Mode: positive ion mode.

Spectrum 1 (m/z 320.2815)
strong (>30%): 285.242 [C17H33O3+] 211.206 [C14H27O+]
medium (5-30%): 286.245 212.210 287.240 109.103 303.252 [C17H35O4+] 229.219 305.246 193.202
Annotation: Probably MG 14:0, C17H34O4, as [M+NH4]+. Retention 6.5 min.

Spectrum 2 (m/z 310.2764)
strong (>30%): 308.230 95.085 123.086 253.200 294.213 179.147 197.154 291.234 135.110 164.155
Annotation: Ion formula probably C19H36NO2+. This scan alone may not settle the call. Some main peaks are unassigned, so the spectrum may be mixed. Retention 6.8 min.

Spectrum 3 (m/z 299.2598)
strong (>30%): 257.246 [C16H33O2+] 109.100 [C8H13+] 245.226 [C18H29+] 125.060 [C7H9O2+]
medium (5-30%): 125.136 137.131 [C10H17+] 123.116 [C9H15+] 155.142 [C10H19O+] 281.243 [C18H33O2+] 275.258
Annotation: Ion formula probably C18H35O3+. Retention 5.6 min.

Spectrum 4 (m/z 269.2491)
strong (>30%): 205.195 [C15H25+] 121.101 [C9H13+] 135.115 [C10H15+]
medium (5-30%): 233.191 149.132 109.103 251.197 233.226 [C17H29+] 215.179 153.129
Annotation: Ion formula probably C17H33O2+. Retention 6.0 min.

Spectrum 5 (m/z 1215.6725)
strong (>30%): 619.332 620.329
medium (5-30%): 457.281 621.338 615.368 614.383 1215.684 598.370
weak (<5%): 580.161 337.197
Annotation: Ion formula probably C56H104NaO26+. This ion alone may not settle the call. Some main peaks are unassigned, so the spectrum may be mixed. Retention 4.4 min.

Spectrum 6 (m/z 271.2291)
strong (>30%): 205.196 [C15H25+] 121.101 [C9H13+] 135.119 123.117 [C9H15+] 217.194 [C16H25+] 225.221 [C15H29O+] 215.179 233.189
medium (5-30%): 113.095 [C7H13O+] 235.207
Annotation: Ion formula probably C16H31O3+. Retention 6.0 min.

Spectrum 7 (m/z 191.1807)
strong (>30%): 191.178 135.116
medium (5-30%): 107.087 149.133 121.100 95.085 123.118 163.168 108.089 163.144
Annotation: Composition C14H23+; not identified further. Possibly formed in the source. Retention 6.5 min.

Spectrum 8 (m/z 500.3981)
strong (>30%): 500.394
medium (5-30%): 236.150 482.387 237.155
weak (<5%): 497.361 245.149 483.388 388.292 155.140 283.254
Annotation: Ion formula probably C28H54NO6+. Retention 6.2 min.

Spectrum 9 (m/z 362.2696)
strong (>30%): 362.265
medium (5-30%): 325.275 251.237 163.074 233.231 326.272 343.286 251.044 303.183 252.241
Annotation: Ion formula probably C22H36NO3+. This scan alone may not settle the call. Retention 7.0 min.

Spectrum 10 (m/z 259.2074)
strong (>30%): 259.204 [C18H27O+ (precursor)] 175.112 [C12H15O+]
medium (5-30%): 133.102 [C10H13+] 176.120 119.086 [C9H11+] 257.246 148.088
weak (<5%): 125.086 132.061 128.068
Annotation: [M+H]+ of C18H26O; best candidate, uncertain: Tonalide, CC(=O)c1cc2c(cc1C)C(C)(C)C(C)CC2(C)C. Likely class: Tetralins. Retention 6.9 min.
Possible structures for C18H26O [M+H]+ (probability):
Tonalide, CC(=O)c1cc2c(cc1C)C(C)(C)C(C)CC2(C)C, p=0.58
Versalide, CCc1cc2c(cc1C(C)=O)C(C)(C)CCC2(C)C, p=0.05
CC(=O)c1cc2c(cc1C)C(C)(C)CC(C)C2(C)C, p=0.04
not listed, p=0.33

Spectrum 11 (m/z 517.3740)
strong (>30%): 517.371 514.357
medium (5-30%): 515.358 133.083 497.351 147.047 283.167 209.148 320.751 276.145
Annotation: Ion formula probably C26H54NaO8+. This ion alone may not settle the call. Retention 6.6 min.

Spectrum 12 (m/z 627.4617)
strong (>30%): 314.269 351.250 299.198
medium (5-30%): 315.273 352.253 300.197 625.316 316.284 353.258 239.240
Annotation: Ion formula probably C32H67O11+. This scan alone may not settle the call. Some main peaks are unassigned, so the spectrum may be mixed. Retention 6.8 min.

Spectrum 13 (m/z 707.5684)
strong (>30%): 365.277 307.271 707.564 [C38H76N4NaO6+ (precursor)]
medium (5-30%): 240.233 [C15H30NO+] 366.279 241.238 [C13H29N4+] 533.921 262.216 [C17H28NO+] 583.393 162.101
Annotation: Ion formula probably C38H76N4NaO6+. This scan alone may not settle the call. Retention 4.6 min.

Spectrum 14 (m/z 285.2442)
strong (>30%): 235.206 [C16H27O+] 207.211 [C15H27+] 231.209 [C17H27+] 217.194 [C16H25+] 267.231 [C17H31O2+] 247.239 111.118 [C8H15+] 147.119 151.148 [C11H19+] 167.143 [C11H19O+]
Annotation: Ion formula probably C17H33O3+. Retention 6.2 min.

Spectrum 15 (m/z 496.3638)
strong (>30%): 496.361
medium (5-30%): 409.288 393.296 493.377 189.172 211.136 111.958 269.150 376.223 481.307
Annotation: Ion formula probably C26H51NNaO6+. This ion alone may not settle the call. Retention 6.2 min.

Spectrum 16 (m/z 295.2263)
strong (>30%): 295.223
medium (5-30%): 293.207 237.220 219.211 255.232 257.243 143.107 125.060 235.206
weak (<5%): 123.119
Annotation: Ion formula probably C18H31O3+. Retention 5.8 min.

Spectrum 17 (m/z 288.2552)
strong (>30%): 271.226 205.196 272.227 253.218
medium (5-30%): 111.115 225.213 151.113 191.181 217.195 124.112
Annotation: Ion formula probably C16H34NO3+. Retention 6.0 min.

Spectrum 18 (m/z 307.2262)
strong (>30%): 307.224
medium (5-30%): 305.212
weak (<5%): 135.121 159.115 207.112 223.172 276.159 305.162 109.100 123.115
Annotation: Ion formula probably C19H31O3+. This scan alone may not settle the call. Retention 6.2 min.

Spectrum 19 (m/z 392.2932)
strong (>30%): 392.292 [C22H38N3O3+ (precursor)] 156.076 [C6H10N3O2+] 110.071 [C5H8N3+]
medium (5-30%): 157.079 346.286 [C21H36N3O+] 149.022 [C8H5O3+] 374.280 [C22H36N3O2+] 333.142 347.019 231.983
Annotation: [M+H]+ of C22H37N3O3; a weak lead is His-C16:1, CCCCCCC=CCCCCCCCC(=O)NC(Cc1ncc[nH]1)C(=O)O or something close to it. Likely class: Carboxylic acids and derivatives. Retention 5.1 min.
Possible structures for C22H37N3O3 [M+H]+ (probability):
His-C16:1, CCCCCCC=CCCCCCCCC(=O)NC(Cc1ncc[nH]1)C(=O)O, p=0.21
not listed, p=0.79

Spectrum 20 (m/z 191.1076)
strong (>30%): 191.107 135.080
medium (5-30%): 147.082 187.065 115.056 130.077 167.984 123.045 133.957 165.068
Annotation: Ion formula probably C12H15O2+. This scan alone may not settle the call. Retention 5.6 min.

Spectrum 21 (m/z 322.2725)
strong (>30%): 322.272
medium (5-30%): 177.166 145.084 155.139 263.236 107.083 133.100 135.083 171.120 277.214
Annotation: Ion formula probably C18H37NNaO2+. This ion alone may not settle the call. Retention 6.7 min.

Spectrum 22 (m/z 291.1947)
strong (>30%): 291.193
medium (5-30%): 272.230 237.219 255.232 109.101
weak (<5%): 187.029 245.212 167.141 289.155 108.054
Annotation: Ion formula probably C16H28NaO3+. This ion alone may not settle the call. Retention 6.0 min.

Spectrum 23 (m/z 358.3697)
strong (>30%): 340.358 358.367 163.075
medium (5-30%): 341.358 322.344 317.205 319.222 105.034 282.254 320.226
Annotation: Ion formula probably C22H48NO2+. Retention 6.5 min.

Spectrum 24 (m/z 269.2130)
strong (>30%): 223.206 [C15H27O+]
medium (5-30%): 224.208 141.127 [C9H17O+] 183.138 [C11H19O2+] 123.116 [C9H15+] 217.196 109.102 [C8H13+] 251.203 111.117 [C8H15+] 121.104
Annotation: Ion formula probably C16H29O3+. This scan alone may not settle the call. Retention 5.8 min.

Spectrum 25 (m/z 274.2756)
strong (>30%): 256.264 [C16H34NO+] 274.275 [C16H36NO2+ (precursor)]
medium (5-30%): 226.252 [C15H32N+] 257.266 236.215 211.982 238.250 [C16H32N+] 243.118 123.084 125.135
Annotation: Ion formula probably C16H36NO2+. Retention 4.9 min.

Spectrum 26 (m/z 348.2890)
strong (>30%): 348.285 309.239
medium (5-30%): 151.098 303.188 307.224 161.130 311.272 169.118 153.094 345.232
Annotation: Ion formula probably C22H38NO2+. Retention 6.9 min.

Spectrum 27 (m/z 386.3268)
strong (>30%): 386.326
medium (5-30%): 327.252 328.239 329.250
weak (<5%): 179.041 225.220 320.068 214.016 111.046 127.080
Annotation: Ion formula probably C22H44NO4+. Retention 5.7 min.

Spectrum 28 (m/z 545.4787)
strong (>30%): 255.233 [C16H31O2+]
medium (5-30%): 256.235 237.221 [C16H29O+] 219.214 149.134 111.080 [C7H11O+] 135.116 [C10H15+] 319.191 156.142 257.239
Annotation: Ion formula probably C32H65O6+. Retention 5.9 min.

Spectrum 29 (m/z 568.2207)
strong (>30%): 149.060 [C9H9O2+] 341.100 [C19H17O6+]
medium (5-30%): 193.085 [C11H13O3+] 105.033 [C7H5O+] 342.107 150.063 343.174 [C17H27O7+] 264.917 552.195 106.041
Annotation: Likely formula C30H30O10 ([M+NH4]+, ion C30H34NO10+). This scan alone may not settle the call. Retention 6.0 min.
Possible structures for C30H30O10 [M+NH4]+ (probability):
O=C(OCCOCCOC(=O)c1ccccc1C(=O)OCCOCCOC(=O)c1ccccc1)c1ccccc1 (in silico), p=0.12
O=C(OCCOCCOC(=O)c1ccc(C(=O)OCCOCCOC(=O)c2ccccc2)cc1)c1ccccc1 (in silico), p=0.04
not listed, p=0.84

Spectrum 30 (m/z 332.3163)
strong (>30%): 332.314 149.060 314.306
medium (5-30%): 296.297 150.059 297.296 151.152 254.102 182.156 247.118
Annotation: Ion formula probably C19H42NO3+. Retention 5.3 min.

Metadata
Organism: Homo sapiens
MS platform: maXis
Preparation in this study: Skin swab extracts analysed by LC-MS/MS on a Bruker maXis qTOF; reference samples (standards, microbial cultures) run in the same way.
Material: skin swab
Dataset: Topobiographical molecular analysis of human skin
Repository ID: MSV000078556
